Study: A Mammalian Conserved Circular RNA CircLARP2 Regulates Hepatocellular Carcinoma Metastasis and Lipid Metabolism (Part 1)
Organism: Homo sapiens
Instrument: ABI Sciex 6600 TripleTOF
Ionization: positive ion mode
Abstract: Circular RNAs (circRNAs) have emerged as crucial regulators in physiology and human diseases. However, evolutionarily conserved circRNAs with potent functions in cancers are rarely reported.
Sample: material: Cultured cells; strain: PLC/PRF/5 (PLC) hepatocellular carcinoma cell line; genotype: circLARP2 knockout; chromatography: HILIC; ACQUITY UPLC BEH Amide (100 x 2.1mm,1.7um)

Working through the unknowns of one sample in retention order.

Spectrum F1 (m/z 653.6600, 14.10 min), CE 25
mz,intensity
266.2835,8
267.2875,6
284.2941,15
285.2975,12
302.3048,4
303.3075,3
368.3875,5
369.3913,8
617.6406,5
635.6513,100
Ion formula C42H86NO3+; adduct and structure open. The selected precursor is its M+1 isotope peak.

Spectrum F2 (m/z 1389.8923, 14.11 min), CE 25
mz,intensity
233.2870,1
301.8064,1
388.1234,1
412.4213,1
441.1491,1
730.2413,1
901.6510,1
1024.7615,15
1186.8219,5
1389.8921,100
Tentatively CCCCCCCCCCCCCC=CC(O)C(COC1OC(CO)C(OC2OC(CO)C(OC3OC(CO)C(OC4OC(CO)C(O)C(O)C4O)C(O)C3NC(C)=O)C(O)C2O)C(O)C1O)NC(=O)CCCCCCCCCCCCCCCCCCCCCCCCC or a related isomer (C70H130N2O23, [M+Na]+). Class: Sphingolipids. This ion alone may not settle the call.
Annotated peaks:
1389.8921: C70H130N2NaO23+ precursor
1024.7615: C56H107NNaO13+
388.1234: C16H22NO10+

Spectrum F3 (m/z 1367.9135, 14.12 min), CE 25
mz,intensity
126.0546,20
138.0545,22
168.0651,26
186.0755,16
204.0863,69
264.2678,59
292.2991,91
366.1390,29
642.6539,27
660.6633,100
Ion formula C70H131N2O23+; adduct and structure open. Class: Sphingolipids.
Annotated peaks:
366.1390: C14H24NO10+
292.2991: C20H38N+
264.2678: C18H34N+
204.0863: C8H14NO5+
186.0755: C8H12NO4+
168.0651: C8H10NO3+
138.0545: C7H8NO2+
126.0546: C6H8NO2+

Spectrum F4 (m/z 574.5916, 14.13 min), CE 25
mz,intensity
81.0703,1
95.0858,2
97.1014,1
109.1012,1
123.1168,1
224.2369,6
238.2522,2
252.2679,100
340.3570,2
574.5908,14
Candidate ion formulas, none certain: C39H76NO+ 0.89. Under C39H76NO+: peaks explained: 252.2679 C17H34N+, 224.2369 C15H30N+.

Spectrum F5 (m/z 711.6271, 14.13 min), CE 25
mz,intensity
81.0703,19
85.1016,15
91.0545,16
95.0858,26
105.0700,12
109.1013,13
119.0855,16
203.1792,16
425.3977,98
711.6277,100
Fragments with one fitting formula: 119.0855 C9H11+, 109.1013 C8H13+, 105.0700 C8H9+, 95.0858 C7H11+, 91.0545 C7H7+, 85.1016 C6H13+, 81.0703 C6H9+.

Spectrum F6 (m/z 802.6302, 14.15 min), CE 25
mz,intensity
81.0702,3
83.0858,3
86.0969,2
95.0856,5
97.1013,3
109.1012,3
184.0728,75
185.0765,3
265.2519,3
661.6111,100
Ion formula C45H89NO8P+; adduct and structure open.

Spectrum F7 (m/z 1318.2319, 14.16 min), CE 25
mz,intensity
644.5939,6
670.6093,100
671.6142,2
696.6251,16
Ion formula C84H162N2NaO6+; adduct and structure open. This ion alone may not settle the call. Much of the strong signal is not assigned to this ion.

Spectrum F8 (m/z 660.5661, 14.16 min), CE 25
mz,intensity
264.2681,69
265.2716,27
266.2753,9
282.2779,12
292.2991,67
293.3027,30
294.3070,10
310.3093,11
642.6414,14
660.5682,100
No annotation.

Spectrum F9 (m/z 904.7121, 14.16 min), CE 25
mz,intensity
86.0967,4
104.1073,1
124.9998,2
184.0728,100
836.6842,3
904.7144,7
Ion C54H99NO7P+, likely [M+H]+ of C54H98NO7P; structure open.
Annotated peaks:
904.7144: C54H99NO7P+ precursor
184.0728: C5H15NO4P+
86.0967: C5H12N+

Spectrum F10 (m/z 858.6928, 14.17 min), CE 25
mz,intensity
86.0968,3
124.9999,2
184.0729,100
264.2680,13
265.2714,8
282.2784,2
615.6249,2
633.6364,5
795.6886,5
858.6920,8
Likely the lipid PC 41:1 (C49H96NO8P, [M+H]+). The spectrum may be mixed.
Annotated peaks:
858.6920: C49H97NO8P+ precursor
264.2680: C18H34N+
184.0729: C5H15NO4P+

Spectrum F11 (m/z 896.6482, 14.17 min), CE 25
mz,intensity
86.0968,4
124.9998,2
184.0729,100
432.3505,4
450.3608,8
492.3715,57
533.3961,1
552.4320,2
Likely the lipid PC 41:1 (C49H96NO8P, [M+K]+). This ion alone may not settle the call. The spectrum may be mixed.

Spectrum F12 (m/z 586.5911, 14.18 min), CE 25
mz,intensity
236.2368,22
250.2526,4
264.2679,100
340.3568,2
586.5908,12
Ion C40H76NO+, likely [M+H-2H2O]+ of C40H79NO3; structure open. Class: Sphingolipids.
Annotated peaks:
586.5908: C40H76NO+ precursor
264.2679: C18H34N+
236.2368: C16H30N+

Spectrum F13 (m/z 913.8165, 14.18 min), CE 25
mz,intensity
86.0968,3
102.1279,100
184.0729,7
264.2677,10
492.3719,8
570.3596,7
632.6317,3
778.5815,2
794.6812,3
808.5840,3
Ion C54H109N2O8+, likely [M+NH4]+ of C54H105NO8; structure open.
Annotated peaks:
102.1279: C6H16N+

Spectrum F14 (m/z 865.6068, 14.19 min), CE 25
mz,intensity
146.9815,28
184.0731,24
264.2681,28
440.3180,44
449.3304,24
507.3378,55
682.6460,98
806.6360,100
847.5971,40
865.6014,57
Mass differences fit H2O to 847.5971.

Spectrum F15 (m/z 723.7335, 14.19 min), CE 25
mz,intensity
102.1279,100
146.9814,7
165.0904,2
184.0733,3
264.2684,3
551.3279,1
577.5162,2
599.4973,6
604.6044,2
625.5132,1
Fragments with one fitting formula: 102.1279 C6H16N+. Candidate ion formulas, none certain: C46H95N2O3+ 0.33.

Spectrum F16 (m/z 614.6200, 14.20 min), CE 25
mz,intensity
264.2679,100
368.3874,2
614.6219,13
Likely the lipid Cer 42:1;O2 (C42H83NO3, [M+H-2H2O]+).
Annotated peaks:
614.6219: C42H80NO+ precursor
264.2679: C18H34N+

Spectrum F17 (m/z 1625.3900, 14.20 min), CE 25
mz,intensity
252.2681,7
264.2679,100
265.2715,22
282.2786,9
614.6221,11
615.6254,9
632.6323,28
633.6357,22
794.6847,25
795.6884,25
Tentative composition C92H192N3O14P2+. This ion alone may not settle the call. Much of the strong signal is not assigned to this ion.

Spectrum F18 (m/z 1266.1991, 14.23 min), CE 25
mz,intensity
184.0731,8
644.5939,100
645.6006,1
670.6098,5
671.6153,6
Ion formula C80H158N2NaO6+; adduct and structure open. This ion alone may not settle the call. Much of the strong signal is not assigned to this ion.

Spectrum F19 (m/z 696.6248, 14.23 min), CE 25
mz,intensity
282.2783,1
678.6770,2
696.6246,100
Ion formula C44H83NNaO3+; adduct and structure open. This ion alone may not settle the call.

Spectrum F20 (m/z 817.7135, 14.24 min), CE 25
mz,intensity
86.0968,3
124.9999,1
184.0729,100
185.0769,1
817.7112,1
Ion C47H98N2O6P+, likely [M+H]+ of C47H97N2O6P; structure open. Class: Sphingolipids.
Annotated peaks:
817.7112: C47H98N2O6P+ precursor
184.0729: C5H15NO4P+

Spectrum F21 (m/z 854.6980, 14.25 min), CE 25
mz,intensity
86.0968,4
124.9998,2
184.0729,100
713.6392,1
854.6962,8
Ion C50H97NO7P+, likely [M+H]+ of C50H96NO7P; structure open. Class: Glycerophospholipids.
Annotated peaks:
854.6962: C50H97NO7P+ precursor
184.0729: C5H15NO4P+

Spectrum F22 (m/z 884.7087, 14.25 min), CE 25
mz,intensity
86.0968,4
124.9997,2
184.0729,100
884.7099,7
Ion C51H99NO8P+, likely [M+H]+ of C51H98NO8P; structure open. Class: Glycerophospholipids.
Annotated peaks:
884.7099: C51H99NO8P+ precursor
184.0729: C5H15NO4P+

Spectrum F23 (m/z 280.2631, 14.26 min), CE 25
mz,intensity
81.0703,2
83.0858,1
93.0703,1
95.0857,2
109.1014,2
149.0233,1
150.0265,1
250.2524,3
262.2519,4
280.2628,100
Ion formula C18H34NO+; adduct and structure open.
Annotated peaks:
280.2628: C18H34NO+ precursor
250.2524: C17H32N+ loss of CH2O
109.1014: C8H13+ loss of C10H21NO
95.0857: C7H11+ loss of C11H23NO
93.0703: C7H9+ loss of C11H25NO
83.0858: C6H11+ loss of C12H23NO
81.0703: C6H9+ loss of C12H25NO

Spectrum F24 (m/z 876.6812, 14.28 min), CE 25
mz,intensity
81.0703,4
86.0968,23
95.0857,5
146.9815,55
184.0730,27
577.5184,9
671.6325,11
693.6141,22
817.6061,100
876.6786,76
Ion C50H96NNaO7P+, likely [M+Na]+ of C50H96NO7P; structure open. Class: Glycerophospholipids.
Annotated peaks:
876.6786: C50H96NNaO7P+ precursor
817.6061: C47H87NaO7P+ loss of C3H9N
146.9815: C2H5NaO4P+
95.0857: C7H11+
86.0968: C5H12N+

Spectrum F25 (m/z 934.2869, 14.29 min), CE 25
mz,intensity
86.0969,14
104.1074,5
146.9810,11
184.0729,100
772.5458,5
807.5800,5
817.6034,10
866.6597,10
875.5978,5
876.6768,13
Fragments with one fitting formula: 104.1074 C5H14NO+, 86.0969 C5H12N+.

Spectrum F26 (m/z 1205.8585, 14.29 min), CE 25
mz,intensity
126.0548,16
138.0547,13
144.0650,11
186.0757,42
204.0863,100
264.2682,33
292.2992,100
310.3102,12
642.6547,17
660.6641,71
Ion C64H121N2O18+, likely [M+H]+ of C64H120N2O18; structure open. Class: Sphingolipids.
Annotated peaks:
310.3102: C20H40NO+
292.2992: C20H38N+
264.2682: C18H34N+
204.0863: C8H14NO5+
186.0757: C8H12NO4+
144.0650: C6H10NO3+
138.0547: C7H8NO2+
126.0548: C6H8NO2+
Candidates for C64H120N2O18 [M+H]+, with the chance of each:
GA2 d20:1/24:0, CCCCCCCCCCCCCCCC=CC(O)C(COC1OC(CO)C(OC2OC(CO)C(OC3OC(CO)C(O)C(O)C3NC(C)=O)C(O)C2O)C(O)C1O)NC(=O)CCCCCCCCCCCCCCCCCCCCCCC 0.11
GA2 d18:1/26:0, CCCCCCCCCCCCCC=CC(O)C(COC1OC(CO)C(OC2OC(CO)C(OC3OC(CO)C(O)C(O)C3NC(C)=O)C(O)C2O)C(O)C1O)NC(=O)CCCCCCCCCCCCCCCCCCCCCCCCC 0.03
none of these 0.86

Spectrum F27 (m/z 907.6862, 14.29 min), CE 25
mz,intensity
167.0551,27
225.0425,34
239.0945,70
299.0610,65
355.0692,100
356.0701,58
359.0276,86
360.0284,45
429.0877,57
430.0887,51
Reads as siloxane background ion. The spectrum may be mixed.

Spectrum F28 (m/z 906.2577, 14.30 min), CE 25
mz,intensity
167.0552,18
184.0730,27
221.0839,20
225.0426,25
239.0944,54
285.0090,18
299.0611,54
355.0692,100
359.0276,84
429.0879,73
Reads as siloxane background ion.

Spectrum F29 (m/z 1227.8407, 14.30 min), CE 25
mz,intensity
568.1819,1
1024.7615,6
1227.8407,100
Tentatively CCCCCCCCCCCCCC=CC(O)C(COC1OC(CO)C(OC2OC(CO)C(O)C(OC3OC(CO)C(O)C(O)C3NC(C)=O)C2O)C(O)C1O)NC(=O)CCCCCCCCCCCCCCCCCCCCCCCCC or a related isomer (C64H120N2O18, [M+Na]+). Class: Sphingolipids. This ion alone may not settle the call.
Annotated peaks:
1227.8407: C64H120N2NaO18+ precursor
1024.7615: C56H107NNaO13+

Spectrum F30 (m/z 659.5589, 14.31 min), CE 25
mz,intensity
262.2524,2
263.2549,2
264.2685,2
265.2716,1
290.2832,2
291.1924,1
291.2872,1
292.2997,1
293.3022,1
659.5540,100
No confident match or formula.

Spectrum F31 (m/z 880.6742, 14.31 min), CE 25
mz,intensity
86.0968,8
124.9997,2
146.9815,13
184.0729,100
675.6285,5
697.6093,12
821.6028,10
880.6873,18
Tentative composition C49H96NNaO8P+. This ion alone may not settle the call. The spectrum may be mixed.
Annotated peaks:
880.6873: C49H96NNaO8P+ precursor
821.6028: C46H87NaO8P+ loss of C3H9N
697.6093: C44H82NaO4+ loss of C5H14NO4P
146.9815: C2H5NaO4P+
86.0968: C5H12N+

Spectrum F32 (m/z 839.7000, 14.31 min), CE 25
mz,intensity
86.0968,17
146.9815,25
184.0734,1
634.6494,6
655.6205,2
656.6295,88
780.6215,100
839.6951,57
Tentative composition C47H97N2NaO6P+.

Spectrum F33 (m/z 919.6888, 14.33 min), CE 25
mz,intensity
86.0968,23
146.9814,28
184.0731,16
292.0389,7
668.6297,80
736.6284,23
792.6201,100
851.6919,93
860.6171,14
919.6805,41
Tentative composition C53H96N2O8P+. This ion alone may not settle the call.
Annotated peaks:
919.6805: C53H96N2O8P+ precursor
860.6171: C50H87NO8P+ loss of C3H9N
851.6919: C51H96O7P+ loss of C2N2O
184.0731: C5H15NO4P+
86.0968: C5H12N+

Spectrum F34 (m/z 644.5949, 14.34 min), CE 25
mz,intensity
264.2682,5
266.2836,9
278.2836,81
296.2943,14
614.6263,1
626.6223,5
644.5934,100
A weak lead: Cer 40:1;O2, C40H79NO3, [M+Na]+. This ion alone may not settle the call. The spectrum may be mixed.
Annotated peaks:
644.5934: C40H79NNaO3+ precursor
296.2943: C19H38NO+
278.2836: C19H36N+
266.2836: C18H36N+
264.2682: C18H34N+
